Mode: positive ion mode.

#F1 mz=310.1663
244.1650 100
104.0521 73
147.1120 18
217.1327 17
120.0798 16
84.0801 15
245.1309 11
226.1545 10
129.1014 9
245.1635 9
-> Low-mass fragments fit 84.0801 C5H10N+. Possible markers: 84.0801 (lysine or pipecolate immonium). Formula: undetermined. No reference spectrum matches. RT = 2.3 min

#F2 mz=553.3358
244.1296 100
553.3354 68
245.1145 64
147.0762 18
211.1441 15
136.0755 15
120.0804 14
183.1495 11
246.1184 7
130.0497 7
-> Tentatively CC(C)CC(N)C(=O)N1CCCC1C(=O)NC(C(=O)N1CCCC1C(=O)NC(CCC(N)=O)C(=O)O)C(C)C or a related isomer (C26H44N6O7, [M+H]+). Confidence 0.58. RT = 2.4 min.
Assigned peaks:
130.0497 = C5H8NO3+
136.0755 = C8H10NO+
147.0762 = C5H11N2O3+
183.1495 = C10H19N2O+
211.1441 = C11H19N2O2+
244.1296 = C10H18N3O4+
245.1145 = C11H13N6O+
553.3354 = C26H45N6O7+ precursor
Ranked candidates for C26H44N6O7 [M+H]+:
CC(C)CC(N)C(=O)N1CCCC1C(=O)NC(C(=O)N1CCCC1C(=O)NC(CCC(N)=O)C(=O)O)C(C)C (58%)
CCC(C)C(N)C(=O)N1CCCC1C(=O)NC(C(=O)N1CCCC1C(=O)NC(CCC(N)=O)C(=O)O)C(C)C (in silico) (5%)
something else (37%)

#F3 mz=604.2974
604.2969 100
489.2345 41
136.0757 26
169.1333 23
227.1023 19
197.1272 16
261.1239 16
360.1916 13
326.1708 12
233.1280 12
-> Likely beta-casochemotide-1, CC(C)C(NC(=O)C1CCCN1C(=O)C(N)Cc1ccc(O)cc1)C(=O)NC(CCC(=O)O)C(=O)N1CCCC1C(=O)O or a close isomer (C29H41N5O9, [M+H]+). Confidence 0.71. RT = 2.4 min.
Assigned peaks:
136.0757 = C8H10NO+
169.1333 = C9H17N2O+
197.1272 = C10H17N2O2+
227.1023 = C10H15N2O4+
233.1280 = C13H17N2O2+
261.1239 = C14H17N2O3+
326.1708 = C15H24N3O5+
360.1916 = C19H26N3O4+
489.2345 = C24H33N4O7+
604.2969 = C29H42N5O9+ precursor
Ranked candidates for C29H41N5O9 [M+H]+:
beta-casochemotide-1, CC(C)C(NC(=O)C1CCCN1C(=O)C(N)Cc1ccc(O)cc1)C(=O)NC(CCC(=O)O)C(=O)N1CCCC1C(=O)O (71%)
something else (29%)

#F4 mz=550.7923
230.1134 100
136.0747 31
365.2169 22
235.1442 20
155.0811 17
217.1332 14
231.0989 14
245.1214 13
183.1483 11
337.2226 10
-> Formula: undetermined. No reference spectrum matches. RT = 2.7 min

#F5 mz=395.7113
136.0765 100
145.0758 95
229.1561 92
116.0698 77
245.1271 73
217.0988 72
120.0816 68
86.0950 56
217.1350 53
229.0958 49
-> Low-mass fragments fit 136.0765 C8H10NO+, 116.0698 C5H10NO2+, 86.0950 C5H12N+. Possible markers: 136.0765 (tyrosine immonium), 86.0950 (leucine or isoleucine immonium). Formula: undetermined. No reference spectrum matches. RT = 2.7 min

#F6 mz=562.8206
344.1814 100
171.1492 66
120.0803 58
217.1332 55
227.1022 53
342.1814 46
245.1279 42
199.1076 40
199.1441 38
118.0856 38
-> Low-mass fragments fit 118.0856 C5H12NO2+. Formula: undetermined. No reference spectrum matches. RT = 2.7 min

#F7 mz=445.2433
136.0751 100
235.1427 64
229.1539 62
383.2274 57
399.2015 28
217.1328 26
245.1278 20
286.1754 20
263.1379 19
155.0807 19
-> Losses from the precursor: C2H6O to 399.2015. Ranked ion formulas (unconfirmed): C23H33N4O5+, score 0.10. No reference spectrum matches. RT = 2.8 min

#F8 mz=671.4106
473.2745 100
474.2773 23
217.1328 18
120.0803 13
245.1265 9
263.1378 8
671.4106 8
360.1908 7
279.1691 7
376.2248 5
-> Tentatively CC(C)CC(NC(=O)C(Cc1ccccc1)NC(=O)C1CCCN1C(=O)C1CCCN1C(=O)C(NC(=O)C(N)C(C)C)C(C)C)C(=O)O or a related isomer (C35H54N6O7, [M+H]+). Confidence 0.57. RT = 2.8 min.
Assigned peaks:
217.1328 = C13H17N2O+
263.1378 = C14H19N2O3+
279.1691 = C15H23N2O3+
360.1908 = C19H26N3O4+
473.2745 = C25H37N4O5+
671.4106 = C35H55N6O7+ precursor
Ranked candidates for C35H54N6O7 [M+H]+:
CC(C)CC(NC(=O)C(Cc1ccccc1)NC(=O)C1CCCN1C(=O)C1CCCN1C(=O)C(NC(=O)C(N)C(C)C)C(C)C)C(=O)O (57%)
CCC(C)C(NC(=O)C(Cc1ccccc1)NC(=O)C1CCCN1C(=O)C1CCCN1C(=O)C(NC(=O)C(N)C(C)C)C(C)C)C(=O)O (in silico) (5%)
something else (38%)

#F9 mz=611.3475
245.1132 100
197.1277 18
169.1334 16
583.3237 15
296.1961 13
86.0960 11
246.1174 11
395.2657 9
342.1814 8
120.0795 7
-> Low-mass fragments fit 86.0960 C5H12N+. Formula: undetermined. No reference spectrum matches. RT = 2.8 min

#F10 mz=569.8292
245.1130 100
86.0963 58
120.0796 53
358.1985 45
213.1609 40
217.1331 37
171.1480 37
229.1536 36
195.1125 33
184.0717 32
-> Low-mass fragments fit 86.0963 C5H12N+. Formula: undetermined. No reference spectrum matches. RT = 2.8 min

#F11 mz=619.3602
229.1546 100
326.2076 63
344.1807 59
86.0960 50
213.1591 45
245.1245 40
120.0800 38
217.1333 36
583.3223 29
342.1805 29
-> Low-mass fragments fit 86.0960 C5H12N+. Possible markers: 86.0960 (leucine or isoleucine immonium). Formula: undetermined. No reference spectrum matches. RT = 2.9 min

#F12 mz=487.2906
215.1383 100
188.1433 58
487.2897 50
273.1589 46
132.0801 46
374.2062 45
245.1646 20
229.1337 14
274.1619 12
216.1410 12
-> Likely formula C26H38N4O5 ([M+H]+, ion C26H39N4O5+). Confidence 0.76. RT = 2.9 min.
Assigned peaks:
132.0801 = C9H10N+
188.1433 = C13H18N+
215.1383 = C10H19N2O3+
229.1337 = C14H17N2O+
245.1646 = C15H21N2O+
273.1589 = C16H21N2O2+
374.2062 = C20H28N3O4+
487.2897 = C26H39N4O5+ precursor

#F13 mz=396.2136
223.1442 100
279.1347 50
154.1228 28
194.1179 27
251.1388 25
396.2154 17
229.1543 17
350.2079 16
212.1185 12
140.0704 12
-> Likely formula C19H29N3O6 ([M+H]+, ion C19H30N3O6+). Confidence 0.74. RT = 3.0 min.
Assigned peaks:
140.0704 = C7H10NO2+
154.1228 = C9H16NO+
194.1179 = C11H16NO2+
212.1185 = C13H14N3+
223.1442 = C12H19N2O2+
229.1543 = C11H21N2O3+
251.1388 = C13H19N2O3+
279.1347 = C14H19N2O4+
350.2079 = C18H28N3O4+ (loss of CH2O2)
396.2154 = C19H30N3O6+ precursor

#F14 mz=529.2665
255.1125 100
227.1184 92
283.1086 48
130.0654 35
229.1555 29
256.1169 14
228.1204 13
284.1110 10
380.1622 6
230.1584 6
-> Best ion formula, uncertain: C27H37N4O7+. This ion alone may not settle the call. Confidence 0.84. RT = 3.0 min.
Assigned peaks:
130.0654 = C9H8N+
227.1184 = C14H15N2O+
229.1555 = C11H21N2O3+
255.1125 = C15H15N2O2+
283.1086 = C16H15N2O3+

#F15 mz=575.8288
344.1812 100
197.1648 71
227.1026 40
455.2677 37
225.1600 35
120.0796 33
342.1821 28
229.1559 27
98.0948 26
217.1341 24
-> Formula: undetermined. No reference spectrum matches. RT = 3.0 min

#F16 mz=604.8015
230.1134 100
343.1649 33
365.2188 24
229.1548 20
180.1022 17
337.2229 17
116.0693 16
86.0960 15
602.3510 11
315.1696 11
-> Low-mass fragments fit 116.0693 C5H10NO2+, 86.0960 C5H12N+. Formula: undetermined. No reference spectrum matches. RT = 3.0 min

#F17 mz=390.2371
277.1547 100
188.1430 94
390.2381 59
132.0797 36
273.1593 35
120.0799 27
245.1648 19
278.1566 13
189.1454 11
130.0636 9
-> Best ion formula, uncertain: C21H32N3O4+. Confidence 0.78. RT = 3.1 min.
Assigned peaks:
130.0636 = C9H8N+
132.0797 = C9H10N+
188.1430 = C13H18N+
245.1648 = C15H21N2O+
273.1593 = C16H21N2O2+
277.1547 = C15H21N2O3+
390.2381 = C21H32N3O4+ precursor

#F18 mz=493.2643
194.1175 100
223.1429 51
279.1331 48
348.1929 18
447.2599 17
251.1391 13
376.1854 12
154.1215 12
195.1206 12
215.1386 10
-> Likely formula C24H36N4O7 ([M+H]+, ion C24H37N4O7+). Confidence 0.86. RT = 3.1 min.
Assigned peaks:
154.1215 = C9H16NO+
194.1175 = C11H16NO2+
215.1386 = C10H19N2O3+
223.1429 = C12H19N2O2+
251.1391 = C13H19N2O3+
279.1331 = C14H19N2O4+
376.1854 = C19H26N3O5+
447.2599 = C23H35N4O5+ (loss of CH2O2)

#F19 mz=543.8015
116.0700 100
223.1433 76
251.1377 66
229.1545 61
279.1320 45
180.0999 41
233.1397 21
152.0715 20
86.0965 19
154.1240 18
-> Low-mass fragments fit 116.0700 C5H10NO2+, 86.0965 C5H12N+. Possible markers: 86.0965 (leucine or isoleucine immonium). Formula: undetermined. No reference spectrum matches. RT = 3.1 min

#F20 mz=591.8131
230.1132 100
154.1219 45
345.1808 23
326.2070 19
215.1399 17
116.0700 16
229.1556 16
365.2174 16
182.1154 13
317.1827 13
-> Low-mass fragments fit 116.0700 C5H10NO2+. Formula: undetermined. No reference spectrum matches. RT = 3.1 min

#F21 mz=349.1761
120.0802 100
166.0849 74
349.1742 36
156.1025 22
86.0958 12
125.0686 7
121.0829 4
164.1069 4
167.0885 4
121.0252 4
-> Likely formula C18H24N2O5 ([M+H]+, ion C18H25N2O5+). Class: Carboxylic acids and derivatives. Confidence 0.85. RT = 3.1 min.
Assigned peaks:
86.0958 = C5H12N+
156.1025 = C8H14NO2+
164.1069 = C10H14NO+
166.0849 = C9H12NO2+
349.1742 = C18H25N2O5+ precursor

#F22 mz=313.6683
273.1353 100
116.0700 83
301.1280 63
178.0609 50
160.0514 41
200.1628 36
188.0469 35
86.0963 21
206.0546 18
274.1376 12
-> Low-mass fragments fit 86.0963 C5H12N+. Possible markers: 86.0963 (leucine or isoleucine immonium). Formula: undetermined. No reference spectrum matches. RT = 3.2 min

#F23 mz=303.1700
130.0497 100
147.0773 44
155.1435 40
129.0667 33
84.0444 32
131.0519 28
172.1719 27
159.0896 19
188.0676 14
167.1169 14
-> Best ion formula, uncertain: C17H23N2O3+. Confidence 0.62. RT = 3.2 min.
Assigned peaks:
84.0444 = C4H6NO+
129.0667 = C5H9N2O2+
130.0497 = C5H8NO3+
155.1435 = C10H19O+
167.1169 = C9H15N2O+

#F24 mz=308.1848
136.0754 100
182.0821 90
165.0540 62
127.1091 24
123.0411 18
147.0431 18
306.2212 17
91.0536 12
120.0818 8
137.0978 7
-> Likely Tyr-C8:0, CCCCCCCC(=O)NC(Cc1ccc(O)cc1)C(=O)O or a close isomer (C17H25NO4, [M+H]+). This scan alone may not settle the call. Confidence 0.70. RT = 3.2 min.
Assigned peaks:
91.0536 = C7H7+
136.0754 = C8H10NO+
147.0431 = C9H7O2+
165.0540 = C9H9O3+
Ranked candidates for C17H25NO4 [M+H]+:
Tyr-C8:0, CCCCCCCC(=O)NC(Cc1ccc(O)cc1)C(=O)O (38%)
CCC(C)CCCC(=O)NC(Cc1ccc(O)cc1)C(=O)O (in silico) (3%)
something else (59%)

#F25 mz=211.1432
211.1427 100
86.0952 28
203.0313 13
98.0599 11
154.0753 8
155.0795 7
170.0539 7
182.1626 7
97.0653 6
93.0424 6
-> Likely formula C11H18N2O2 ([M+H]+, ion C11H19N2O2+). RT = 3.2 min

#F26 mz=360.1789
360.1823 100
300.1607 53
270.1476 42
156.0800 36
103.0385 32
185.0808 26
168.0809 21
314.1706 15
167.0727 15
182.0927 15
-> Best ion formula, uncertain: C20H26NO5+. This scan alone may not settle the call. Confidence 0.81. RT = 3.2 min.
Assigned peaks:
103.0385 = C4H7O3+
156.0800 = C11H10N+
167.0727 = C12H9N+•
168.0809 = C12H10N+
182.0927 = C10H14O3+•
185.0808 = C9H13O4+
270.1476 = C17H20NO2+ (loss of C3H6O3)
300.1607 = C18H22NO3+ (loss of C2H4O2)
360.1823 = C20H26NO5+ precursor

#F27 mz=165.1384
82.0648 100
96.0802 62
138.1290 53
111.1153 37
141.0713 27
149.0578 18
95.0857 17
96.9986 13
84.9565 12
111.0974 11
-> Best ion formula, uncertain: C10H17N2+. This scan alone may not settle the call. Confidence 0.89. RT = 3.3 min.
Assigned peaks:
82.0648 = C5H8N+ (loss of C5H9N)
95.0857 = C7H11+ (loss of C3H6N2)
96.0802 = C6H10N+ (loss of C4H7N)
111.1153 = C8H15+ (loss of C2H2N2)
Ranked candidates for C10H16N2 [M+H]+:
2,2,5,5-tetramethylhexanedinitrile, CC(C)(C#N)CCC(C)(C)C#N (8%)
2,5-diisocyano-2,5-dimethylhexane, [C-]#[N+]C(C)(C)CCC(C)(C)[N+]#[C-] (6%)
something else (86%)

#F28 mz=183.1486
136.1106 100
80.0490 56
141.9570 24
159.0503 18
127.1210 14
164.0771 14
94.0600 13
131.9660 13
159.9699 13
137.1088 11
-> Best ion formula, uncertain: C10H19N2O+. Confidence 0.64. RT = 3.3 min.
Assigned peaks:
80.0490 = C5H6N+
136.1106 = C9H14N+ (loss of CH5NO)
Ranked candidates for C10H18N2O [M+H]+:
3-amino-1-(1-propan-2-ylpyrrol-2-yl)propan-1-ol, CC(C)n1cccc1C(O)CCN (17%)
NCC12CC1COC21CCCNC1 (4%)
something else (79%)

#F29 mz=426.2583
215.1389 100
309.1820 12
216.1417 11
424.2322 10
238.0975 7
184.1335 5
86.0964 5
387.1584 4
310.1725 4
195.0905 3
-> Likely formula C21H35N3O6 ([M+H]+, ion C21H36N3O6+). Confidence 0.74. RT = 3.3 min.
Assigned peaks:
86.0964 = C5H12N+
184.1335 = C10H18NO2+
215.1389 = C10H19N2O3+

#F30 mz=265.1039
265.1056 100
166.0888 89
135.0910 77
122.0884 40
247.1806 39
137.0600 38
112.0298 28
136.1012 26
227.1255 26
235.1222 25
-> Low-mass fragments fit 135.0910 C8H11N2+. Formula: undetermined. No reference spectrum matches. RT = 3.3 min

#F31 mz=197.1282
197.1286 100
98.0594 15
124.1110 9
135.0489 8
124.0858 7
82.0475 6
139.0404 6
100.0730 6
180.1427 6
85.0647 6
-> Likely formula C10H16N2O2 ([M+H]+, ion C10H17N2O2+). RT = 3.3 min

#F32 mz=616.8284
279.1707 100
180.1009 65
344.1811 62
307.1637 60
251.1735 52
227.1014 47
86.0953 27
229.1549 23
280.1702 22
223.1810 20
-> Low-mass fragments fit 86.0953 C5H12N+. Possible markers: 86.0953 (leucine or isoleucine immonium). Formula: undetermined. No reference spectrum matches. RT = 3.3 min

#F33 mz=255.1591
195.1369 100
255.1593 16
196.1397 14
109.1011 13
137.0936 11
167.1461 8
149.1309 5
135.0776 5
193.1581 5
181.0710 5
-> Likely formula C14H22O4 ([M+H]+, ion C14H23O4+). This scan alone may not settle the call. Confidence 0.73. RT = 3.4 min.
Assigned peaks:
109.1011 = C8H13+
149.1309 = C11H17+
193.1581 = C13H21O+ (loss of CH2O3)
195.1369 = C12H19O2+ (loss of C2H4O2)
255.1593 = C14H23O4+ precursor

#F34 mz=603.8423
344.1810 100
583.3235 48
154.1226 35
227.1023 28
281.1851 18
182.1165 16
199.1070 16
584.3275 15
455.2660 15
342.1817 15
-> Formula: undetermined. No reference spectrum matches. RT = 3.4 min

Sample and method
Organism listed for the study: Homo sapiens
Mass spectrometer: maXis
Preparation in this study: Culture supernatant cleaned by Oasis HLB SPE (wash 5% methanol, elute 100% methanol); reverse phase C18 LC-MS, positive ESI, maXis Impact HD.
Sample metadata: material: culture supernatant; strain: Escherichia sp. 3 2 53FAA; extract: SPE, 100% methanol elution; setting: aerobic; method: C18 reverse phase, positive ESI, maXis Impact HD; medium: tryptic soy broth
Study: HMP cultures full set
